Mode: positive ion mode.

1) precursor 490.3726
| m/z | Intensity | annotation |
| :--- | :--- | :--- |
| 86.096 | 1 |  |
| 104.106 | 44 | C5H14NO+ |
| 105.110 | 2 |  |
| 132.101 | 13 | C6H14NO2+ |
| 490.379 | 100 |  |
ID: [M+H]+ of C26H51NO7; probably LDGCC 16:0, CCCCCCCCCCCCCCCC(=O)OCC(O)COC(OCC[N+](C)(C)C)C(=O)[O-] or a near isomer. Estimated probability 0.84. RT 9.3 min.
Candidates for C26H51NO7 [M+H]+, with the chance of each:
- LDGCC 16:0, CCCCCCCCCCCCCCCC(=O)OCC(O)COC(OCC[N+](C)(C)C)C(=O)[O-] 0.84
- something else 0.16

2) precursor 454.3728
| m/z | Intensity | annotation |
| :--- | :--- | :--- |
| 57.069 | 7 | C4H9+ |
| 71.085 | 13 | C5H11+ |
| 85.101 | 16 | C6H13+ |
| 89.059 | 98 | C4H9O2+ |
| 97.101 | 5 | C7H13+ |
| 107.070 | 8 | C4H11O3+ |
| 130.086 | 6 |  |
| 133.085 | 100 | C6H13O3+ |
| 177.111 | 26 | C8H17O4+ |
| 195.123 | 8 | C8H19O5+ |
| 200.165 | 5 | C11H22NO2+ |
| 239.149 | 6 | C10H23O6+ |
| 283.174 | 26 | C12H27O7+ (loss of C11H25N) |
| 449.153 | 6 |  |
ID: Tentatively CCCCCCCCCCCOCCOCCOCCOCCOCCOCCO or a related isomer (C23H48O7, [M+NH4]+). Class: Organooxygen compounds. Estimated probability 0.64. RT 9.9 min.
Candidates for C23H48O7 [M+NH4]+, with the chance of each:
- CCCCCCCCCCCOCCOCCOCCOCCOCCOCCO 0.64
- something else 0.36

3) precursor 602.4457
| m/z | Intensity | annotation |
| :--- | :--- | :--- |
| 57.070 | 6 | C4H9+ |
| 71.085 | 19 | C5H11+ |
| 85.101 | 18 | C6H13+ |
| 87.044 | 5 | C4H7O2+ |
| 89.059 | 100 | C4H9O2+ |
| 107.070 | 9 | C4H11O3+ |
| 117.091 | 12 | C6H13O2+ |
| 133.086 | 86 | C6H13O3+ |
| 177.111 | 19 | C8H17O4+ |
| 208.089 | 8 |  |
| 210.103 | 5 |  |
| 236.149 | 8 | C10H22NO5+ |
| 474.376 | 17 | C26H52NO6+ (loss of C3H12O5) |
| 584.315 | 20 |  |
ID: [M+NH4]+ of C29H60O11; best candidate, uncertain: CCCCCCCCCOCCOCCOCCOCCOCCOCCOCCOCCOCCOCCO. Class: Organooxygen compounds. Estimated probability 0.57. RT 9.0 min.
Candidates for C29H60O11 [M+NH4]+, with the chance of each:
- CCCCCCCCCOCCOCCOCCOCCOCCOCCOCCOCCOCCOCCO 0.57
- something else 0.43

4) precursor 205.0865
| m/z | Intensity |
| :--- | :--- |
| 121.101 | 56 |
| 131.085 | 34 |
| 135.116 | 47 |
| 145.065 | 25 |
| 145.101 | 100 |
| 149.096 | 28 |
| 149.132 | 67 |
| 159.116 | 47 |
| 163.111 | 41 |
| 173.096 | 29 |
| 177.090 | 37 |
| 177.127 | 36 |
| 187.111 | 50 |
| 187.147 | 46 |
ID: Neutral losses: CO to 177.090, C2H4O2 to 145.065. Fragments with one fitting formula: 149.096 C10H13O+, 145.101 C11H13+, 131.085 C10H11+. RT 9.8 min.

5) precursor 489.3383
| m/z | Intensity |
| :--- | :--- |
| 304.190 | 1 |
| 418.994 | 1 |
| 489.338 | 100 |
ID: The ion is C24H50NaO8+. Another ion of the same compound would help confirm this. RT 9.5 min.

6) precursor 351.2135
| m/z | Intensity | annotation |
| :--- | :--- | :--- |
| 95.085 | 3 | C7H11+ |
| 109.101 | 3 | C8H13+ |
| 121.101 | 2 | C9H13+ |
| 133.101 | 2 | C10H13+ |
| 135.116 | 3 | C10H15+ |
| 147.116 | 2 | C11H15+ |
| 291.232 | 2 |  |
| 301.216 | 2 |  |
| 305.246 | 2 |  |
| 315.231 | 4 |  |
| 319.227 | 4 |  |
| 319.263 | 3 |  |
| 333.243 | 13 |  |
| 351.214 | 100 | C20H31O5+ precursor |
ID: Best ion formula, uncertain: C20H31O5+. Estimated probability 0.79. RT 9.8 min.

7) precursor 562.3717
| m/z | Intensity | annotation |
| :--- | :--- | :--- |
| 53.969 | 1 |  |
| 60.081 | 1 |  |
| 79.054 | 1 |  |
| 86.096 | 2 |  |
| 104.106 | 50 | C5H14NO+ |
| 115.149 | 1 |  |
| 132.101 | 16 | C6H14NO2+ |
| 265.138 | 1 |  |
| 311.239 | 1 |  |
| 332.705 | 1 |  |
| 477.657 | 1 |  |
| 526.938 | 1 |  |
| 543.345 | 1 |  |
| 562.373 | 100 | C32H52NO7+ precursor |
ID: Tentatively LDGCC 22:6, CCC=CCC=CCC=CCC=CCC=CCC=CCCC(=O)OCC(O)COC(OCC[N+](C)(C)C)C(=O)[O-] or a related isomer (C32H51NO7, [M+H]+). Estimated probability 0.66. RT 9.0 min.
Candidates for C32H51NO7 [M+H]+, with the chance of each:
- LDGCC 22:6, CCC=CCC=CCC=CCC=CCC=CCC=CCCC(=O)OCC(O)COC(OCC[N+](C)(C)C)C(=O)[O-] 0.66
- CCC=CCC=CCC=CCC=CCC=CCC=CCCC(=O)OC(CO)COC(OCC[N+](C)(C)C)C(=O)[O-] (in silico) 0.03
- something else 0.31

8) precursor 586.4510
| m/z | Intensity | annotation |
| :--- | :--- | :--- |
| 57.069 | 9 | C4H9+ |
| 71.085 | 15 | C5H11+ |
| 73.064 | 6 | C4H9O+ |
| 85.101 | 20 | C6H13+ |
| 87.043 | 7 | C4H7O2+ |
| 89.059 | 100 | C4H9O2+ |
| 97.100 | 3 |  |
| 99.116 | 6 | C7H15+ |
| 107.070 | 6 | C4H11O3+ |
| 117.090 | 11 | C6H13O2+ |
| 130.086 | 5 |  |
| 133.085 | 90 | C6H13O3+ |
| 155.178 | 5 | C11H23+ |
| 177.111 | 23 | C8H17O4+ |
ID: Tentatively CCCCCCCCCCCOCCOCCOCCOCCOCCOCCOCCOCCOCCO or a related isomer (C29H60O10, [M+NH4]+). Class: Organooxygen compounds. Estimated probability 0.52. RT 9.8 min.
Candidates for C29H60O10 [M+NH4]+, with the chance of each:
- CCCCCCCCCCCOCCOCCOCCOCCOCCOCCOCCOCCOCCO 0.52
- something else 0.48

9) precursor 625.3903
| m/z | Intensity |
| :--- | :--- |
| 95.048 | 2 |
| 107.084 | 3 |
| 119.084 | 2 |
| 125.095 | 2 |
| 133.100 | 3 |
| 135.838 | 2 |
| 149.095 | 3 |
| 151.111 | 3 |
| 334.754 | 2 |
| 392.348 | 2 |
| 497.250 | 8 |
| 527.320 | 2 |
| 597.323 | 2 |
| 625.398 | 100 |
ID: Fragments with one fitting formula: 151.111 C10H15O+, 125.095 C8H13O+, 95.048 C6H7O+. RT 9.5 min.

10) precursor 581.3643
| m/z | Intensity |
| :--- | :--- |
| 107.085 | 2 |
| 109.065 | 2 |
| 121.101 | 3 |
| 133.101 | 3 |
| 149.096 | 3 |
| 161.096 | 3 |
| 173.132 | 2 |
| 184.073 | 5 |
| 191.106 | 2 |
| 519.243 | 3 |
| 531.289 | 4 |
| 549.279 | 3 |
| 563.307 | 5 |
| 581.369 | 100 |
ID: Fragments with one fitting formula: 173.132 C13H17+, 121.101 C9H13+, 109.065 C7H9O+, 107.085 C8H11+. RT 9.6 min.

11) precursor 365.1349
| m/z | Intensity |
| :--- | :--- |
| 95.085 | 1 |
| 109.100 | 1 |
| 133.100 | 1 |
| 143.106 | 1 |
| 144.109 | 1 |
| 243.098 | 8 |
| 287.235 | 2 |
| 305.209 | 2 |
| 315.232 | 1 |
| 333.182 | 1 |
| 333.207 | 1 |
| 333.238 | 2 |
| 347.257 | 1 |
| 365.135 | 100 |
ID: Best ion formula, uncertain: C20H22NaO5+. A better scan would help confirm this. RT 9.7 min.

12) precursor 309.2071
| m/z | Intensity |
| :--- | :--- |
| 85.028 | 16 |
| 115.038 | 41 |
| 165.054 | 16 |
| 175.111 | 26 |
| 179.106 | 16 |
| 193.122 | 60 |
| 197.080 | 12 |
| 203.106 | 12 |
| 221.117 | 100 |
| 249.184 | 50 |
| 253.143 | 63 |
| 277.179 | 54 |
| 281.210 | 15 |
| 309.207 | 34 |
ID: Fragments with one fitting formula: 115.038 C5H7O3+, 85.028 C4H5O2+. RT 9.4 min.

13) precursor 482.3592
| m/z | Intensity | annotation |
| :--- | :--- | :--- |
| 86.096 | 5 | C5H12N+ |
| 104.106 | 100 | C5H14NO+ |
| 124.999 | 4 | C2H6O4P+ |
| 184.072 | 26 | C5H15NO4P+ |
| 482.356 | 21 | C24H53NO6P+ precursor |
ID: Probably LPC O-16:0, C24H52NO6P, as [M+H]+. Estimated probability 0.84. RT 9.6 min.

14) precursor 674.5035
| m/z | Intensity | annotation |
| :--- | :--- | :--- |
| 57.069 | 8 | C4H9+ |
| 71.085 | 12 | C5H11+ |
| 73.064 | 6 | C4H9O+ |
| 85.101 | 19 | C6H13+ |
| 87.044 | 9 | C4H7O2+ |
| 89.059 | 100 | C4H9O2+ |
| 99.116 | 4 | C7H15+ |
| 107.070 | 7 | C4H11O3+ |
| 117.090 | 10 | C6H13O2+ |
| 130.086 | 5 |  |
| 131.070 | 4 |  |
| 133.085 | 75 | C6H13O3+ |
| 134.089 | 5 |  |
| 177.111 | 17 | C8H17O4+ |
ID: Tentatively CCCCCCCCCCCOCCOCCOCCOCCOCCOCCOCCOCCOCCOCCOCCO or a related isomer (C33H68O12, [M+NH4]+). Class: Organooxygen compounds. Estimated probability 0.61. RT 9.8 min.
Candidates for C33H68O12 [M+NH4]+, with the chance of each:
- CCCCCCCCCCCOCCOCCOCCOCCOCCOCCOCCOCCOCCOCCOCCO 0.61
- something else 0.39

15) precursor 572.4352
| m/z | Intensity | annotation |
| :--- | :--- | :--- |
| 57.070 | 7 | C4H9+ |
| 71.085 | 15 | C5H11+ |
| 73.064 | 5 | C4H9O+ |
| 83.085 | 5 | C6H11+ |
| 85.101 | 24 | C6H13+ |
| 87.044 | 9 | C4H7O2+ |
| 89.059 | 100 | C4H9O2+ |
| 99.116 | 5 | C7H15+ |
| 107.070 | 7 | C4H11O3+ |
| 117.090 | 7 | C6H13O2+ |
| 130.085 | 5 |  |
| 133.085 | 79 | C6H13O3+ |
| 141.162 | 5 | C10H21+ |
| 177.111 | 17 | C8H17O4+ |
ID: Tentatively CCCCCCCCCCOCCOCCOCCOCCOCCOCCOCCOCCOCCO or a related isomer (C28H58O10, [M+NH4]+). Class: Organooxygen compounds. Estimated probability 0.52. RT 9.5 min.
Candidates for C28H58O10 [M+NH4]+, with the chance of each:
- CCCCCCCCCCOCCOCCOCCOCCOCCOCCOCCOCCOCCO 0.52
- CC(C)CCCCCCCOCCOCCOCCOCCOCCOCCOCCOCCOCCO 0.04
- something else 0.44

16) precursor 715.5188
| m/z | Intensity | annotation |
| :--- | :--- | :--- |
| 59.049 | 100 | C3H7O+ |
| 97.064 | 7 | C6H9O+ |
| 115.075 | 23 | C6H11O2+ |
| 117.090 | 85 | C6H13O2+ |
| 121.065 | 10 | C8H9O+ |
| 123.080 | 8 | C8H11O+ |
| 135.080 | 12 | C9H11O+ |
| 143.085 | 10 | C11H11+ |
| 147.115 | 10 | C11H15+ |
| 175.110 | 8 |  |
| 175.132 | 14 | C9H19O3+ |
| 191.106 | 9 | C12H15O2+ |
| 563.329 | 7 |  |
| 707.307 | 8 |  |
ID: [M+H]+ of C36H74O13, probably PPG (12), CC(O)COC(C)COC(C)COC(C)COC(C)COC(C)COC(C)COC(C)COC(C)COC(C)COC(C)COC(C)CO. Class: Organooxygen compounds. Estimated probability 0.83. RT 8.9 min.
Candidates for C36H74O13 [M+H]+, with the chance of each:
- PPG (12), CC(O)COC(C)COC(C)COC(C)COC(C)COC(C)COC(C)COC(C)COC(C)COC(C)COC(C)COC(C)CO 0.83
- something else 0.17

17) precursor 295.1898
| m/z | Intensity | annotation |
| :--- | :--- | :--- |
| 95.085 | 19 | C7H11+ |
| 109.101 | 19 | C8H13+ (loss of C9H14O4) |
| 165.090 | 100 | C10H13O2+ (loss of C7H14O2) |
| 179.143 | 49 | C12H19O+ (loss of C5H8O3) |
| 217.194 | 20 | C16H25+ (loss of CH2O4) |
| 221.153 | 47 | C14H21O2+ (loss of C3H6O2) |
| 235.205 | 24 |  |
| 239.126 | 28 | C13H19O4+ (loss of C4H8) |
| 245.189 | 23 |  |
| 249.220 | 18 |  |
| 263.164 | 17 | C16H23O3+ (loss of CH4O) |
| 263.200 | 94 |  |
| 277.215 | 82 |  |
| 295.194 | 48 |  |
ID: Ion C17H27O4+, likely [M+H]+ of C17H26O4; structure open. Estimated probability 0.83. RT 10.0 min.

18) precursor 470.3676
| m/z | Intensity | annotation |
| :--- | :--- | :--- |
| 57.070 | 5 | C4H9+ |
| 71.085 | 18 | C5H11+ |
| 73.064 | 5 | C4H9O+ |
| 85.101 | 17 | C6H13+ |
| 89.059 | 100 | C4H9O2+ |
| 107.069 | 8 | C4H11O3+ |
| 117.090 | 7 | C6H13O2+ |
| 127.147 | 6 | C9H19+ |
| 130.085 | 5 |  |
| 133.085 | 93 | C6H13O3+ |
| 177.111 | 27 | C8H17O4+ |
| 215.199 | 7 | C13H27O2+ |
| 283.172 | 7 |  |
| 327.198 | 9 |  |
ID: [M+NH4]+ of C23H48O8; best candidate, uncertain: CCCCCCCCCOCCOCCOCCOCCOCCOCCOCCO. Class: Organooxygen compounds. Estimated probability 0.60. RT 9.1 min.
Candidates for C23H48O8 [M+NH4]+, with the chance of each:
- CCCCCCCCCOCCOCCOCCOCCOCCOCCOCCO 0.60
- something else 0.40

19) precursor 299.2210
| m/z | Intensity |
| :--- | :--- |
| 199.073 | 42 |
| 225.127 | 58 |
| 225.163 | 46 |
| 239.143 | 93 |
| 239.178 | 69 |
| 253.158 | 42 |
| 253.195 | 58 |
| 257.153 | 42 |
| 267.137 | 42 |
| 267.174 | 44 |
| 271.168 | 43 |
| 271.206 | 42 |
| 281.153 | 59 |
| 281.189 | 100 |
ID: Not annotated. RT 9.7 min.

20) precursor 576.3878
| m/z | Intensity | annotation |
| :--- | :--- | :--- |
| 73.028 | 1 | C3H5O2+ |
| 79.054 | 1 | C6H7+ |
| 81.069 | 1 | C6H9+ |
| 91.054 | 1 | C7H7+ |
| 93.069 | 1 | C7H9+ |
| 95.085 | 1 | C7H11+ |
| 104.107 | 1 | C5H14NO+ |
| 105.070 | 1 | C8H9+ |
| 107.085 | 1 | C8H11+ |
| 119.085 | 1 | C9H11+ |
| 131.085 | 1 | C10H11+ |
| 385.273 | 1 | C25H37O3+ (loss of C8H17NO4) |
| 413.268 | 1 |  |
| 576.388 | 100 | C33H54NO7+ precursor |
ID: Best ion formula, uncertain: C33H54NO7+. Estimated probability 0.70. RT 9.1 min.

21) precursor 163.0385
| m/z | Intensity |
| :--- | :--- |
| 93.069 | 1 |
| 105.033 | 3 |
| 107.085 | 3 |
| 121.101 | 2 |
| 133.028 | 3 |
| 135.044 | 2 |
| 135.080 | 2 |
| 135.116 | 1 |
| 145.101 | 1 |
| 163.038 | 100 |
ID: The ion is C9H7O3+. RT 8.8 min.

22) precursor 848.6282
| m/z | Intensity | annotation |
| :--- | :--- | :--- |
| 59.049 | 10 | C3H7O+ |
| 74.058 | 3 |  |
| 87.036 | 3 |  |
| 99.080 | 5 | C6H11O+ |
| 115.075 | 20 | C6H11O2+ |
| 117.090 | 100 | C6H13O2+ |
| 145.085 | 7 | C7H13O3+ |
| 157.121 | 5 | C9H17O2+ |
| 158.117 | 3 |  |
| 175.132 | 27 | C9H19O3+ |
| 233.174 | 9 | C12H25O4+ |
| 525.947 | 3 |  |
| 543.501 | 3 |  |
| 570.968 | 4 |  |
ID: [M+NH4]+ of C42H86O15, probably CC(O)COC(C)COC(C)COC(C)COC(C)COC(C)COC(C)COC(C)COC(C)COC(C)COC(C)COC(C)COC(C)COC(C)CO. Class: Organooxygen compounds. Estimated probability 0.75. RT 9.5 min.
Candidates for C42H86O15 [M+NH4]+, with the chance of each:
- CC(O)COC(C)COC(C)COC(C)COC(C)COC(C)COC(C)COC(C)COC(C)COC(C)COC(C)COC(C)COC(C)COC(C)CO 0.75
- something else 0.25

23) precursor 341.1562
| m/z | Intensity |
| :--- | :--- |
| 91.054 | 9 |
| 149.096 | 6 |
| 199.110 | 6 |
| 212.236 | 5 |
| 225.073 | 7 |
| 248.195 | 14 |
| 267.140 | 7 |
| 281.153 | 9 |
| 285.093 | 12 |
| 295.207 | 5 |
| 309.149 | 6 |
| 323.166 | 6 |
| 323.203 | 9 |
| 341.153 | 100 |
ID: Neutral losses: C4H8 to 285.093. Fragments with one fitting formula: 149.096 C10H13O+, 91.054 C7H7+. RT 8.8 min.

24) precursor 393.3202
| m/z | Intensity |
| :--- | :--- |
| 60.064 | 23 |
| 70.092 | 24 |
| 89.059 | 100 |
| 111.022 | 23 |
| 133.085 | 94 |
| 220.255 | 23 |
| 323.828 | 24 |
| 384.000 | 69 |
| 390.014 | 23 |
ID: Best ion formula, uncertain: C21H45O6+. RT 9.9 min.

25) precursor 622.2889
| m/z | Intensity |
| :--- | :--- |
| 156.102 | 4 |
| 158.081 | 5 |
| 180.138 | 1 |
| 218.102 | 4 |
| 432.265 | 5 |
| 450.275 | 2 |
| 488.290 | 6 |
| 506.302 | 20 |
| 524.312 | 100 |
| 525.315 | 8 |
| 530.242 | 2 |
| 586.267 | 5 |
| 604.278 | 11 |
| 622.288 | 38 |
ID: Neutral losses: H2O to 604.278, H3PO4 to 524.312. Fragments with one fitting formula: 158.081 C7H12NO3+. RT 9.3 min.

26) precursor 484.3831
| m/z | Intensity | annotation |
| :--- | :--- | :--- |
| 57.070 | 7 | C4H9+ |
| 71.085 | 15 | C5H11+ |
| 83.085 | 5 | C6H11+ |
| 85.101 | 24 | C6H13+ |
| 89.059 | 100 | C4H9O2+ |
| 107.070 | 8 | C4H11O3+ |
| 117.091 | 5 | C6H13O2+ |
| 130.087 | 6 |  |
| 133.085 | 100 | C6H13O3+ |
| 141.163 | 5 | C10H21+ |
| 177.112 | 26 | C8H17O4+ |
| 280.046 | 4 |  |
| 283.175 | 5 |  |
| 327.200 | 10 | C14H31O8+ (loss of C10H23N) |
ID: Tentatively CCCCCCCCCCOCCOCCOCCOCCOCCOCCOCCO or a related isomer (C24H50O8, [M+NH4]+). Class: Organooxygen compounds. Estimated probability 0.66. RT 9.5 min.
Candidates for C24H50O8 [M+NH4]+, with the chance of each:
- CCCCCCCCCCOCCOCCOCCOCCOCCOCCOCCO 0.66
- something else 0.34

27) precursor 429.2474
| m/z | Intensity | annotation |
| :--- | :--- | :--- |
| 83.085 | 40 | C6H11+ |
| 97.101 | 40 | C7H13+ |
| 107.085 | 19 | C8H11+ |
| 111.080 | 58 | C7H11O+ |
| 125.096 | 100 | C8H13O+ |
| 135.080 | 19 | C9H11O+ |
| 139.075 | 37 | C8H11O2+ |
| 143.106 | 25 | C8H15O2+ |
| 153.090 | 25 | C9H13O2+ |
| 157.085 | 48 | C8H13O3+ |
| 157.122 | 15 | C9H17O2+ |
| 189.111 | 71 | C9H17O4+ |
| 203.127 | 56 | C10H19O4+ |
| 323.108 | 16 |  |
ID: Ion C22H37O8+, likely [M+H]+ of C22H36O8; structure open. Estimated probability 0.82. RT 8.9 min.

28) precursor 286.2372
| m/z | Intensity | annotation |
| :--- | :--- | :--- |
| 62.060 | 4 | C2H8NO+ |
| 71.085 | 4 |  |
| 85.101 | 3 |  |
| 95.085 | 3 |  |
| 97.012 | 2 |  |
| 104.070 | 100 | C4H10NO2+ (loss of C12H22O) |
| 109.101 | 2 |  |
| 212.151 | 3 |  |
| 226.168 | 3 |  |
| 236.152 | 2 |  |
| 268.179 | 3 |  |
| 269.246 | 3 |  |
| 271.111 | 5 |  |
| 271.147 | 3 |  |
ID: Best ion formula, uncertain: C16H32NO3+. A better scan would help confirm this. Estimated probability 0.79. RT 10.0 min.

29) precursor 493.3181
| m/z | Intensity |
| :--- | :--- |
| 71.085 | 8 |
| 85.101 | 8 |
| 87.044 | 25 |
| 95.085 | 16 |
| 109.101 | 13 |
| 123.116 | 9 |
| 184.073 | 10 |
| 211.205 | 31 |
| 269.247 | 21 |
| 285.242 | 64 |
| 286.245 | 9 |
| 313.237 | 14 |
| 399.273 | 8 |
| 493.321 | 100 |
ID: Formula candidates: C25H49O7S+ (92% of fragment height); C27H46N2O4P+ (92% of fragment height). If right, neutral C25H48O7S, [M+H]+. Under C25H49O7S+: fragments: 399.273 C22H39O6+, 313.237 C18H33O4+, 285.242 C17H33O3+, 269.247 C17H33O2+, 211.205 C14H27O+, 123.116 C9H15+, 109.101 C8H13+, 95.085 C7H11+, 87.044 C4H7O2+, 85.101 C6H13+, 71.085 C5H11+. RT 9.0 min.

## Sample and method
Instrument: Q Exactive
Study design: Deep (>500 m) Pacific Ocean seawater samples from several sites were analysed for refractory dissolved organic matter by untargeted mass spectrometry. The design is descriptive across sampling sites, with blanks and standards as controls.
Sample metadata: run type: standard
Data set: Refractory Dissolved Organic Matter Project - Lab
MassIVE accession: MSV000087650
